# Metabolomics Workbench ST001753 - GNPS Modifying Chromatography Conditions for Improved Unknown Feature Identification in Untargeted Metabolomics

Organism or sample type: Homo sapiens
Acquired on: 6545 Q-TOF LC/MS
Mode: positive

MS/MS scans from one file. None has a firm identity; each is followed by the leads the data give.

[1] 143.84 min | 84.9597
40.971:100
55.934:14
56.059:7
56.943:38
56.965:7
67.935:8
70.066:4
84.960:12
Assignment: Reads as inorganic or metal-containing ion.

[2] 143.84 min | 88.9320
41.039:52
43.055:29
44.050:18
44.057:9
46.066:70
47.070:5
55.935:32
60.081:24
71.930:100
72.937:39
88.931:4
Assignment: Probably not a sample metabolite as such: iron adduct ion, FeHO2+.

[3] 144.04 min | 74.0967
44.050:35 [C2H6N+ (loss of C2H6)]
45.059:5
46.066:100 [C2H8N+ (loss of C2H4)]
74.097:20 [C4H12N+ (precursor)]
Assignment: Ion formula C4H12N+; adduct and structure open. Possibly formed in the source.

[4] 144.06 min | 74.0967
44.050:36 [C2H6N+ (loss of C2H6)]
45.057:4
46.066:100 [C2H8N+ (loss of C2H4)]
74.097:21 [C4H12N+ (precursor)]
Assignment: Ion formula C4H12N+; adduct and structure open. Possibly formed in the source.

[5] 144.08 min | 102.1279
44.051:13 [C2H6N+ (loss of C4H10)]
46.066:63 [C2H8N+ (loss of C4H8)]
57.070:7 [C4H9+ (loss of C2H7N)]
58.066:100 [C3H8N+ (loss of C3H8)]
72.081:20 [C4H10N+ (loss of C2H6)]
74.096:46 [C4H12N+ (loss of C2H4)]
102.128:38 [C6H16N+ (precursor)]
Assignment: Likely Triethylamine, CCN(CC)CC (C6H15N, [M+H]+). Likely class: Organonitrogen compounds.
Ranked candidates for C6H15N [M+H]+: Triethylamine, CCN(CC)CC, p=0.80 | other, p=0.20

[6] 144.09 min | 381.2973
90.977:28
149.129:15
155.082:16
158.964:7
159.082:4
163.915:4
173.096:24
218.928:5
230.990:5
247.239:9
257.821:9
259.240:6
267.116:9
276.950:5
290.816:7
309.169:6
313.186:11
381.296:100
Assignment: Not annotated.

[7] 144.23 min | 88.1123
41.039:33 [C3H5+ (loss of C2H9N)]
43.055:60 [C3H7+ (loss of C2H7N)]
44.050:23 [C2H6N+ (loss of C3H8)]
45.033:6
46.066:100 [C2H8N+ (loss of C3H6)]
55.934:4
58.065:9 [C3H8N+ (loss of C2H6)]
88.113:19 [C5H14N+ (precursor)]
Assignment: Likely formula C5H13N ([M+H]+, ion C5H14N+).
Ranked candidates for C5H13N [M+H]+: N-ethylpropan-1-amine, CCCNCC, p=0.16 | N,N-dimethylpropan-1-amine, CCCN(C)C, p=0.08 | N-ethylpropan-2-amine, CCNC(C)C, p=0.04 | methanidyl-methyl-propan-2-ylazanium, [CH2-][NH+](C)C(C)C, p=0.03 | other, p=0.69

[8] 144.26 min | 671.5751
43.054:1 [C3H7+]
147.116:1
303.227:16 [C18H32NaO2+]
304.227:1
369.321:1
369.351:2
398.894:1
671.572:100 [C45H76NaO2+ (precursor)]
Assignment: A weak lead: CE 18:2, C45H76O2, [M+Na]+.
